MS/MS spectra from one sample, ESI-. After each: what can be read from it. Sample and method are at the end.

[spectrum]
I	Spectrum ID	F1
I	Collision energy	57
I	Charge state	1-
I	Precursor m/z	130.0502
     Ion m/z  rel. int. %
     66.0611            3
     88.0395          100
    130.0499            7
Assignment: Likely formula C5H9NO3 ([M-H]-, ion C5H8NO3-). A better scan would help confirm this. Retention time: 1.4 min.
Possible structures for C5H9NO3 [M-H]- (probability): N-acetylalanine, CC(=O)NC(C)C(=O)O: 37%; 2-(1-hydroxyethenylamino)propanoic acid, C=C(O)NC(C)C(=O)O: 21%; N-Acetyl-beta-alanine, CC(=O)NCCC(=O)O: 8%; not listed: 34%
Peak assignments: 130.0499 = C5H8NO3- (precursor); 88.0395 = C3H6NO2- (C2H2O lost)

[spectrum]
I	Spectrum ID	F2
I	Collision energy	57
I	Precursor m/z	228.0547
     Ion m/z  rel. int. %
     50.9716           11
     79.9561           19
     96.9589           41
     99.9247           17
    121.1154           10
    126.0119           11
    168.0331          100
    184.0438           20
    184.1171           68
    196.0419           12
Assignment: Best ion formula, uncertain: C6H14NO6S-. Likely class: Organic sulfuric acids and derivatives. The spectrum may be mixed. Retention time: 1.5 min.
Possible structures for C4H11NO4S [M+CH3COO]- (probability): [2-(dimethylamino)ethoxy]sulfonic acid, CN(C)CCOS(=O)(=O)O: 9%; (2-amino-2-methylpropyl) hydrogen sulfate, CC(C)(N)COS(=O)(=O)O: 4%; 2-(ethylamino)ethyl hydrogen sulfate, CCNCCOS(=O)(=O)O: 3%; not listed: 84%
Peak assignments: 168.0331 = C4H10NO4S- (C2H4O2 lost); 96.9589 = HO4S-

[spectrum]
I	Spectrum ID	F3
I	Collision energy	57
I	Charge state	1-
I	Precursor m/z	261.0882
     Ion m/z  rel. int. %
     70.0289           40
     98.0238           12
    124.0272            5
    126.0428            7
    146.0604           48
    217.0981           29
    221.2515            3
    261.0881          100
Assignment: Tentatively O=C(O)CC1NC(=O)C(Cc2ccccc2)NC1=O or a related isomer (C13H14N2O4, [M-H]-). Likely class: Carboxylic acids and derivatives. Retention time: 1.5 min.
Possible structures for C13H14N2O4 [M-H]- (probability): O=C(O)CC1NC(=O)C(Cc2ccccc2)NC1=O: 67%; 6-amino-3-benzyl-1,4-oxazocane-2,5,8-trione, NC1CC(=O)OC(=O)C(Cc2ccccc2)NC1=O: 5%; not listed: 28%
Peak assignments: 261.0881 = C13H13N2O4- (precursor); 217.0981 = C12H13N2O2- (CO2 lost); 146.0604 = C9H8NO-; 98.0238 = C4H4NO2-; 70.0289 = C3H4NO-

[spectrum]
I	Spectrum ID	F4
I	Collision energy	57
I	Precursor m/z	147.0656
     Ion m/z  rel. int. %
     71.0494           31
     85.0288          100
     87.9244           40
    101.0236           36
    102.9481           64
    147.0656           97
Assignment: Best ion formula, uncertain: C6H11O4-. Retention time: 1.5 min.
Peak assignments: 147.0656 = C6H11O4- (precursor); 101.0236 = C4H5O3- (C2H6O lost); 85.0288 = C4H5O2- (C2H6O2 lost); 71.0494 = C4H7O- (C2H4O3 lost)

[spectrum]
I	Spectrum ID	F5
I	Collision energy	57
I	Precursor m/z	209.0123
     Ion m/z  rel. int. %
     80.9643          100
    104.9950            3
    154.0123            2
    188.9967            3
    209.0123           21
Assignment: Likely formula C6H10O6S ([M-H]-, ion C6H9O6S-). Retention time: 1.5 min.
Peak assignments: 209.0123 = C6H9O6S- (precursor); 80.9643 = HO3S-

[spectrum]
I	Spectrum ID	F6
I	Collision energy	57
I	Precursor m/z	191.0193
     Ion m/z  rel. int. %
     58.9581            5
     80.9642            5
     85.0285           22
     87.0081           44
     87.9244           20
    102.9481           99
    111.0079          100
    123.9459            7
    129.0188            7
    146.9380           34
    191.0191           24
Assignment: Likely Citric acid, O=C(O)CC(O)(CC(=O)O)C(=O)O (C6H8O7, [M-H]-). Likely class: Carboxylic acids and derivatives. Retention time: 1.5 min.
Possible structures for C6H8O7 [M-H]- (probability): Citric acid, O=C(O)CC(O)(CC(=O)O)C(=O)O: 87%; not listed: 13%
Peak assignments: 191.0191 = C6H7O7- (precursor); 129.0188 = C5H5O4- (CH2O3 lost); 111.0079 = C5H3O3- (CH4O4 lost); 87.0081 = C3H3O3-; 85.0285 = C4H5O2-

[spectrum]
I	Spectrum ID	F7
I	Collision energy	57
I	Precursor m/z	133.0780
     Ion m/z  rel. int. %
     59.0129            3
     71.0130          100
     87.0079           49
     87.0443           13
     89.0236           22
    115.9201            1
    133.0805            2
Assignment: No confident formula. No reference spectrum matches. The spectrum may be mixed. Retention time: 1.5 min.

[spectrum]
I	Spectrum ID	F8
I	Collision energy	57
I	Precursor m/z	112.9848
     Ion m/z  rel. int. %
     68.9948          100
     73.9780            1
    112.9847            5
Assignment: Likely Trifluoroacetic acid, O=C(O)C(F)(F)F (C2HF3O2, [M-H]-). Retention time: 1.5 min.
Possible structures for C2HF3O2 [M-H]- (probability): Trifluoroacetic acid, O=C(O)C(F)(F)F: 77%; not listed: 23%
Peak assignments: 112.9847 = C2F3O2- (precursor); 68.9948 = CF3- (CO2 lost)

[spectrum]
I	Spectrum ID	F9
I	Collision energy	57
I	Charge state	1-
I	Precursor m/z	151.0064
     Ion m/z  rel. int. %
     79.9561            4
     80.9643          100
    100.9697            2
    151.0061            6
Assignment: Likely formula C4H8O4S ([M-H]-, ion C4H7O4S-). Retention time: 1.5 min.
Possible structures for C4H8O4S [M-H]- (probability): 3-oxobutane-1-sulfonic acid, CC(=O)CCS(=O)(=O)O: 10%; C=C(CO)CS(=O)(=O)O (in silico): 7%; not listed: 83%
Peak assignments: 151.0061 = C4H7O4S- (precursor); 80.9643 = HO3S- (C4H6O lost)

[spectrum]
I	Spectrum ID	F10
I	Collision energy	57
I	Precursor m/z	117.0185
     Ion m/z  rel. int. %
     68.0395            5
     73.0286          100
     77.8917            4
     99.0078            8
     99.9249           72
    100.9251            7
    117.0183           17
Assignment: Likely Succinic acid, O=C(O)CCC(=O)O (C4H6O4, [M-H]-). Retention time: 1.5 min.
Possible structures for C4H6O4 [M-H]- (probability): Succinic acid, O=C(O)CCC(=O)O: 75%; not listed: 25%
Peak assignments: 117.0183 = C4H5O4- (precursor); 99.0078 = C4H3O3- (H2O lost); 73.0286 = C3H5O2- (CO2 lost)

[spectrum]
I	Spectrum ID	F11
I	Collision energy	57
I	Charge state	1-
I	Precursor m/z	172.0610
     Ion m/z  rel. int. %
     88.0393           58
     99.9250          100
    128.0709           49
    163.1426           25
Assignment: Likely formula C7H11NO4 ([M-H]-, ion C7H10NO4-). Some main peaks are unassigned, so the spectrum may be mixed. Retention time: 1.5 min.

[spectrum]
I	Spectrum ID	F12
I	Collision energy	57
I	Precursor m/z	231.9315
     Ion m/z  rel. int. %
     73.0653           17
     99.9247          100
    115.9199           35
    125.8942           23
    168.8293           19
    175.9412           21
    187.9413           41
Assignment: Reads as inorganic or metal-containing ion. Retention time: 1.5 min.

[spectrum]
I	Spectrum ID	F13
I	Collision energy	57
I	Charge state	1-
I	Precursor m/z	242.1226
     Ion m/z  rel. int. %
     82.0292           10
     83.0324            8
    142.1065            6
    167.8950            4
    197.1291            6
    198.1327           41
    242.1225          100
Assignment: Composition C11H17N2O4-; not identified further. The selected precursor is its M+1 isotope peak. Retention time: 1.5 min.

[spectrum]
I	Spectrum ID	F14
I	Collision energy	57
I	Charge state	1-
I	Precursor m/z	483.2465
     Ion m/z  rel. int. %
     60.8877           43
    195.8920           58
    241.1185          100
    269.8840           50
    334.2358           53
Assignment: Best ion formula, uncertain: C22H35N4O8-. A better scan would help confirm this. Retention time: 1.5 min.
Peak assignments: 334.2358 = C20H32NO3-; 241.1185 = C11H17N2O4-

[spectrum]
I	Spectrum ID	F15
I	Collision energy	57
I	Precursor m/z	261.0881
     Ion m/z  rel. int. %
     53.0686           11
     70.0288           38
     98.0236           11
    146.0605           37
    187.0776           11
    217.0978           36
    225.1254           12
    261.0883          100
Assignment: Tentatively O=C(O)CC1NC(=O)C(Cc2ccccc2)NC1=O or a related isomer (C13H14N2O4, [M-H]-). Likely class: Carboxylic acids and derivatives. Retention time: 1.5 min.
Possible structures for C13H14N2O4 [M-H]- (probability): O=C(O)CC1NC(=O)C(Cc2ccccc2)NC1=O: 64%; 6-amino-3-benzyl-1,4-oxazocane-2,5,8-trione, NC1CC(=O)OC(=O)C(Cc2ccccc2)NC1=O: 5%; not listed: 31%
Peak assignments: 261.0883 = C13H13N2O4- (precursor); 217.0978 = C12H13N2O2- (CO2 lost); 146.0605 = C9H8NO-; 98.0236 = C4H4NO2-; 70.0288 = C3H4NO-

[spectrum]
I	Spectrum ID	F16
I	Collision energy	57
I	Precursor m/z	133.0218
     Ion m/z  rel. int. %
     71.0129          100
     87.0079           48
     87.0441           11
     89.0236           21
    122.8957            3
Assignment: No confident formula. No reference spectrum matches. The spectrum may be mixed. Retention time: 1.5 min.

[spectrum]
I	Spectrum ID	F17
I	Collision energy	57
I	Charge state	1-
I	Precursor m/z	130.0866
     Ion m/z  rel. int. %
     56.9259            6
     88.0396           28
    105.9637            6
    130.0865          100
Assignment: Likely formula C6H13NO2 ([M-H]-, ion C6H12NO2-). Retention time: 1.5 min.
Peak assignments: 130.0865 = C6H12NO2- (precursor); 88.0396 = C3H6NO2- (C3H6 lost)

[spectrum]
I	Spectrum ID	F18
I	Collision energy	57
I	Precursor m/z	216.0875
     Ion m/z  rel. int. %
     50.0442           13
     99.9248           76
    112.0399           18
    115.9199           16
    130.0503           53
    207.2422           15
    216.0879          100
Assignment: Composition C9H14NO5-; not identified further. A better scan would help confirm this. Retention time: 1.5 min.

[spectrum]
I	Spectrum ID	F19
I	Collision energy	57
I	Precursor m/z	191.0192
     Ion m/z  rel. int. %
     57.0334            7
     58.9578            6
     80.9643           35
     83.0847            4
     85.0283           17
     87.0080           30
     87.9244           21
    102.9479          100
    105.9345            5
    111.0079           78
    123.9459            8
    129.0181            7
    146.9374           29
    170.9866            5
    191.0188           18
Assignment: Composition C6H7O7-; not identified further. A better scan would help confirm this. Some main peaks are unassigned, so the spectrum may be mixed. The spectrum may be mixed. Retention time: 1.6 min.

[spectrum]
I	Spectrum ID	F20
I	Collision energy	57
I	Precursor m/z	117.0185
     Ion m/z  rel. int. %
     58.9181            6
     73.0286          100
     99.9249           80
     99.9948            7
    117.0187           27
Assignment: Best ion formula, uncertain: C4H5O4-. Retention time: 1.6 min.
Possible structures for C4H6O4 [M-H]- (probability): Methylmalonic acid, CC(C(=O)O)C(=O)O: 36%; Succinic acid, O=C(O)CCC(=O)O: 3%; not listed: 61%
Peak assignments: 117.0187 = C4H5O4- (precursor); 73.0286 = C3H5O2- (CO2 lost)

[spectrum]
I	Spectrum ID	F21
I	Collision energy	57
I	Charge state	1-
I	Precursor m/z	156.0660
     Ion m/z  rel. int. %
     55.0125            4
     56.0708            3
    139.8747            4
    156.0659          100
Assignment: Best ion formula, uncertain: C7H10NO3-. Retention time: 1.6 min.

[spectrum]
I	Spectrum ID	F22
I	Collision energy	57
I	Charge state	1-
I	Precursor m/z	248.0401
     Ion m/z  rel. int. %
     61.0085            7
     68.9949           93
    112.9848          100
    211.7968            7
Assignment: [M+CF3COO]- of C5H5N5; best candidate, uncertain: Adenine, Nc1nc[nH]c2ncnc1-2. Another ion of the same compound would help confirm this. Retention time: 1.6 min.
Peak assignments: 112.9848 = C2F3O2-; 68.9949 = CF3-

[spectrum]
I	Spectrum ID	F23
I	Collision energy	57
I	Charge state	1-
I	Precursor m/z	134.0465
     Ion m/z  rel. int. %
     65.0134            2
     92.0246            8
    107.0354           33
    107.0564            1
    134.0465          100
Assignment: [M-H]- of C5H5N5; best candidate, uncertain: Adenine, Nc1nc[nH]c2ncnc1-2. A better scan would help confirm this. Retention time: 1.6 min.
Possible structures for C5H5N5 [M-H]- (probability): Adenine, Nc1nc[nH]c2ncnc1-2: 61%; not listed: 39%
Peak assignments: 134.0465 = C5H4N5- (precursor); 107.0354 = C4H3N4- (HCN lost); 92.0246 = C4H2N3- (CH2N2 lost); 65.0134 = C3HN2- (C2H3N3 lost)

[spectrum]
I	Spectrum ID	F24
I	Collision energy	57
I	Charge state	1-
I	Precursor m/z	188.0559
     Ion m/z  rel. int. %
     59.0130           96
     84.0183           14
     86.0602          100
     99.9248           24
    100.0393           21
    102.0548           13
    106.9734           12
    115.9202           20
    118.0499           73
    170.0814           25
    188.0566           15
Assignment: Best ion formula, uncertain: C7H10NO5-. The spectrum may be mixed. Retention time: 1.6 min.
Peak assignments: 188.0566 = C7H10NO5- (precursor); 118.0499 = C4H8NO3- (C3H2O2 lost); 102.0548 = C4H8NO2- (C3H2O3 lost); 100.0393 = C4H6NO2- (C3H4O3 lost); 86.0602 = C4H8NO-; 59.0130 = C2H3O2-

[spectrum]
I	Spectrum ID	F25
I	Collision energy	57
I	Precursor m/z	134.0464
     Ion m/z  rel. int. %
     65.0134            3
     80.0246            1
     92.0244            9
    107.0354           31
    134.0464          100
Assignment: [M-H]- of C5H5N5; best candidate, uncertain: Adenine, Nc1nc[nH]c2ncnc1-2. A better scan would help confirm this. Retention time: 1.7 min.
Possible structures for C5H5N5 [M-H]- (probability): Adenine, Nc1nc[nH]c2ncnc1-2: 61%; not listed: 39%
Peak assignments: 134.0464 = C5H4N5- (precursor); 107.0354 = C4H3N4- (HCN lost); 92.0244 = C4H2N3- (CH2N2 lost); 65.0134 = C3HN2- (C2H3N3 lost)

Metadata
Mass spectrometer: Thermo Q Exactive HF hybrid Orbitrap
Material: bacterial growth medium
Medium: Brain Heart Infusion
Run type: medium control
Dose: 20 µM
Treatment: Metoclopramidehydrochloride
Sample metadata: sample source: bacterial growth media
Data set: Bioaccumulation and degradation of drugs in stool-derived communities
